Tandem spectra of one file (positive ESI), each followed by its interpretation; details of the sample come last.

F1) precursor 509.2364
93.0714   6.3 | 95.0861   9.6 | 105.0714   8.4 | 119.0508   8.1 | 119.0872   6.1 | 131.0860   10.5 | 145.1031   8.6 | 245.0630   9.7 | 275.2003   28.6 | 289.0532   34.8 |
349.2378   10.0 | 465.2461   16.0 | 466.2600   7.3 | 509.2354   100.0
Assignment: C24H38NaO10+; most likely C24H38O10 as [M+Na]+. No structure assigned. A better scan would help confirm this. Elutes at 4.1 min.
Assigned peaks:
  m/z 95.0861 C7H11+
  m/z 131.0860 C10H11+
  m/z 245.0630 C8H14NaO7+
  m/z 275.2003 C18H27O2+
  m/z 289.0532 C9H14NaO9+
  m/z 349.2378 C21H33O4+
  m/z 465.2461 C23H38NaO8+ loss of CO2
  m/z 509.2354 C24H38NaO10+ (precursor)

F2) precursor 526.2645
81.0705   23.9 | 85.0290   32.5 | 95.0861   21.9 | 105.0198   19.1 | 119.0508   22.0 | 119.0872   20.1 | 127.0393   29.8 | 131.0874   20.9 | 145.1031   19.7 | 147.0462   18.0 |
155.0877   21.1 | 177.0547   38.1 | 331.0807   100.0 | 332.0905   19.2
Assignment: By mass alone: 127.0393 C6H7O3+, 95.0861 C7H11+, 85.0290 C4H5O2+, 81.0705 C6H9+. Elutes at 4.1 min.

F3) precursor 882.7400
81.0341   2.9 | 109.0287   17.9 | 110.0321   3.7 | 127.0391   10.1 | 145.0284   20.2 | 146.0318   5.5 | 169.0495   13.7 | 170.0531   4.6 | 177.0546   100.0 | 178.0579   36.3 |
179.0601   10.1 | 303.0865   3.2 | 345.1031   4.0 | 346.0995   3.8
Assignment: By mass alone: 127.0391 C6H7O3+, 109.0287 C6H5O2+. Elutes at 4.2 min.

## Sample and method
Organism or sample type: Zea mays
Mass spectrometer: Q-Exactive
Method: Q-Exactive LC-MS/MS
Health: infected
Dataset: 3D-Maize I
